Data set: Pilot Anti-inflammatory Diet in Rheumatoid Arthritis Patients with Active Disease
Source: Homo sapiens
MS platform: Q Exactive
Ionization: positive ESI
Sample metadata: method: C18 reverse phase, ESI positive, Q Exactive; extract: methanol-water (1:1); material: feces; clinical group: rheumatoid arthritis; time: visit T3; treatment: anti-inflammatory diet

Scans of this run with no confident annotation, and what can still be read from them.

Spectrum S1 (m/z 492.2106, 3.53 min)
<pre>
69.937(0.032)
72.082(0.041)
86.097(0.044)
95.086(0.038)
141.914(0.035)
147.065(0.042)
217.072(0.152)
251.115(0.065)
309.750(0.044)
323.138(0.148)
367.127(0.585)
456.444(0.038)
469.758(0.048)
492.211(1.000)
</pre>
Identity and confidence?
[M+H]+ of C25H28F3N3O4; best candidate, uncertain: COc1cc2c(cc1C(=O)O)nc(Nc1ccc(OC(F)(F)F)cc1)n2C1CC(C)CC(C)(C)C1. This scan alone may not settle the call.
Annotated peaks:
  72.082 C4H10N+
  86.097 C5H12N+
  95.086 C7H11+
  147.065 C6H11O4+
  217.072 C10H10F3NO+•
  251.115 C13H17NO4+•
  367.127 C18H18F3N2O3+
  492.211 precursor
Possible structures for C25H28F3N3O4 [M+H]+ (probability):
  COc1cc2c(cc1C(=O)O)nc(Nc1ccc(OC(F)(F)F)cc1)n2C1CC(C)CC(C)(C)C1, p=0.53
  other, p=0.47

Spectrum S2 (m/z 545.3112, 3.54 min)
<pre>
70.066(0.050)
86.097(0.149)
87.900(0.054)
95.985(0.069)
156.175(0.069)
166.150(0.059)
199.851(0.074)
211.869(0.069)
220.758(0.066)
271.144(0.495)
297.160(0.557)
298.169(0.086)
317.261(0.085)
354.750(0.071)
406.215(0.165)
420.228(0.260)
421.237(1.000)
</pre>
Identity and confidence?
Fragments with one fitting formula: 156.175 C10H22N+, 86.097 C5H12N+.

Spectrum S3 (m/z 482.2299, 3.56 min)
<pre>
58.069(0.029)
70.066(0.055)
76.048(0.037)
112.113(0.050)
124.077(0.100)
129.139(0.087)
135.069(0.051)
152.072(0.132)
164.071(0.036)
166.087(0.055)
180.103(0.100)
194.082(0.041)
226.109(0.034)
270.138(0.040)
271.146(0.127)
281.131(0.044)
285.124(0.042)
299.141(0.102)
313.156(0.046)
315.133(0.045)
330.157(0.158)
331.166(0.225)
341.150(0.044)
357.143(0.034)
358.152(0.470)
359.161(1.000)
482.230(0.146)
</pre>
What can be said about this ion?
Ion C26H32N3O6+, likely [M+H]+ of C26H31N3O6; structure open. Class: Tetrapyrroles and derivatives.
Annotated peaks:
  70.066 C4H8N+
  112.113 C7H14N+
  124.077 C7H10NO+
  129.139 C7H17N2+
  152.072 C8H10NO2+
  166.087 C9H12NO2+
  180.103 C10H14NO2+
  194.082 C10H12NO3+
  271.146 C16H19N2O2+
  285.124 C16H17N2O3+
  299.141 C17H19N2O3+
  313.156 C18H21N2O3+
  331.166 C18H23N2O4+
  341.150 C19H21N2O4+
  358.152 C19H22N2O5+•
  359.161 C19H23N2O5+
  482.230 precursor

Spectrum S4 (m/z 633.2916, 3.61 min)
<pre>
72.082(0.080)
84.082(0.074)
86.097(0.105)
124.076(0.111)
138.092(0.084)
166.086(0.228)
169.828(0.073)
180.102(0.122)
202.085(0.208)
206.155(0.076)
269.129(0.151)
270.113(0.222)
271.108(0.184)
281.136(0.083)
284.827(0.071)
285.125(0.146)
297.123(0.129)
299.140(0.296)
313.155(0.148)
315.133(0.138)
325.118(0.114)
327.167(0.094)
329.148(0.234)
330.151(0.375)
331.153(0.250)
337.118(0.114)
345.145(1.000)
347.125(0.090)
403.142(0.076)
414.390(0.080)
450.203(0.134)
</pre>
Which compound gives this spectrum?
Ion C34H41N4O8+, likely [M+H]+ of C34H40N4O8; structure open. Class: Tetrapyrroles and derivatives. This scan alone may not settle the call.
Annotated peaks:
  72.082 C4H10N+
  84.082 C5H10N+
  86.097 C5H12N+
  124.076 C7H10NO+
  138.092 C8H12NO+
  166.086 C9H12NO2+
  180.102 C10H14NO2+
  206.155 C13H20NO+
  269.129 C16H17N2O2+
  270.113 C16H16NO3+
  271.108 C15H15N2O3+
  281.136 C10H21N2O7+
  285.125 C16H17N2O3+
  297.123 C14H19NO6+•
  299.140 C17H19N2O3+
  313.155 C18H21N2O3+
  315.133 C14H21NO7+•
  325.118 C15H19NO7+•
  327.167 C14H23N4O5+
  329.148 C13H21N4O6+
  330.151 C22H20NO2+
  331.153 C17H21N3O4+•
  337.118 C19H17N2O4+
  345.145 C18H21N2O5+
  347.125 C17H19N2O6+
  450.203 C25H28N3O5+
Possible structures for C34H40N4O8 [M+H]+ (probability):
  CCC1=C(C)C(Cc2[nH]c(C3c4[nH]c(Cc5[nH]c(C=O)c(C)c5CCO)c(C)c4C(=O)C3C(=O)O)c(CCC(=O)O)c2C)NC1=O (in silico), p=0.10
  other, p=0.90

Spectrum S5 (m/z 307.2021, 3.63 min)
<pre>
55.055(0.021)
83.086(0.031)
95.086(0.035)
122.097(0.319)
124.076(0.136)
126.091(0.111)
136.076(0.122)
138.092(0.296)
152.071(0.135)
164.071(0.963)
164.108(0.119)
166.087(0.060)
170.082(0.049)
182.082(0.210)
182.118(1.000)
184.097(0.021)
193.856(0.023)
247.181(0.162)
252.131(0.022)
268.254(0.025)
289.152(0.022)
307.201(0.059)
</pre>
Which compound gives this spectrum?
Tentative composition C17H27N2O3+. Another ion of the same compound would help confirm this.
Annotated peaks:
  122.097 C8H12N+
  124.076 C7H10NO+
  126.091 C7H12NO+
  136.076 C8H10NO+
  138.092 C8H12NO+
  152.071 C8H10NO2+
  164.071 C9H10NO2+
  164.108 C10H14NO+
  166.087 C9H12NO2+
  170.082 C8H12NO3+
  182.082 C9H12NO3+
  182.118 C10H16NO2+
  247.181 C15H23N2O+
  307.201 precursor

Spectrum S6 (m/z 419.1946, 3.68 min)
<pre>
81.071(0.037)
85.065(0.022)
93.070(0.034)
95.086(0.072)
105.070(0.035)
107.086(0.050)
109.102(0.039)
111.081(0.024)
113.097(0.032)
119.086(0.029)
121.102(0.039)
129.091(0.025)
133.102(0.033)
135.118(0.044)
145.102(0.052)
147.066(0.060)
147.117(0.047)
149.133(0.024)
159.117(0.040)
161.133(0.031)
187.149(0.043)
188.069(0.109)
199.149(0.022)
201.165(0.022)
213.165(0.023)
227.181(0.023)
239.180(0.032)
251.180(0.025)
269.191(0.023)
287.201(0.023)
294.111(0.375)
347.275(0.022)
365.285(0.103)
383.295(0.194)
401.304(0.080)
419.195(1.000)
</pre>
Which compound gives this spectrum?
Fragments with one fitting formula: 161.133 C12H17+, 159.117 C12H15+, 149.133 C11H17+, 147.117 C11H15+, 145.102 C11H13+, 135.118 C10H15+, 133.102 C10H13+, 129.091 C7H13O2+, 121.102 C9H13+, 119.086 C9H11+, 113.097 C7H13O+, 111.081 C7H11O+, 109.102 C8H13+, 107.086 C8H11+, 105.070 C8H9+, 95.086 C7H11+, 93.070 C7H9+, 85.065 C5H9O+, 81.071 C6H9+.

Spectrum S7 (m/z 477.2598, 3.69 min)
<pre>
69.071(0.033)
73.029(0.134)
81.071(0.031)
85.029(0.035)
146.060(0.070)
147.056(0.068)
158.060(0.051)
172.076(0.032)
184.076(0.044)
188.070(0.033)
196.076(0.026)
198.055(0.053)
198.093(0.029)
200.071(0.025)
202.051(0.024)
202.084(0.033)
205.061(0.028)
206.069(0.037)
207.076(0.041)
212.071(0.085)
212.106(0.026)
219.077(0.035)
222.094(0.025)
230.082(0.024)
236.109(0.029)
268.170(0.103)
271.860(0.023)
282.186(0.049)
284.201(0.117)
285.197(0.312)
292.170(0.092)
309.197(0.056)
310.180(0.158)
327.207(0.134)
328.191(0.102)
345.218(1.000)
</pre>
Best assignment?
Ion C25H37N2O7+, likely [M+H]+ of C25H36N2O7; structure open.
Annotated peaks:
  73.029 C3H5O2+
  146.060 C9H8NO+
  147.056 C8H7N2O+
  158.060 C10H8NO+
  184.076 C12H10NO+
  198.055 C12H8NO2+
  207.076 C10H11N2O3+
  212.071 C13H10NO2+
  268.170 C18H22NO+
  282.186 C19H24NO+
  284.201 C19H26NO+
  285.197 C18H25N2O+
  309.197 C20H25N2O+
  310.180 C17H26O5+•
  327.207 C20H27N2O2+
  328.191 C20H26NO3+
  345.218 C20H29N2O3+

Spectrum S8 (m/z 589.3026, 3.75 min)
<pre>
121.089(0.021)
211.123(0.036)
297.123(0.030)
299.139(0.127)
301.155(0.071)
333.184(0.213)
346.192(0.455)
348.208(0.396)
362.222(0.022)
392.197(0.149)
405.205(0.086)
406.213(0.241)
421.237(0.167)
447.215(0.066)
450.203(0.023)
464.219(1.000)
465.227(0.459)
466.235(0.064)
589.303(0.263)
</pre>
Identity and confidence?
Ion C33H41N4O6+, likely [M+H]+ of C33H40N4O6; structure open. Class: Tetrapyrroles and derivatives.
Annotated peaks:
  299.139 C17H19N2O3+
  301.155 C17H21N2O3+
  333.184 C21H23N3O+•
  346.192 C22H24N3O+
  348.208 C22H26N3O+
  392.197 C23H26N3O3+
  405.205 C21H29N2O6+
  406.213 C24H28N3O3+
  421.237 C25H31N3O3+•
  464.219 C26H30N3O5+
  465.227 C26H31N3O5+•
  466.235 C26H32N3O5+
  589.303 precursor
Possible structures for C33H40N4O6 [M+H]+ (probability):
  CC=C1C(=CC2=NC(=Cc3[nH]c(CC4NC(=O)C(CC)=C4C)c(C)c3CCC(=O)O)C(CCC(=O)O)=C2C)NC(=O)C1C (in silico), p=0.10
  other, p=0.90
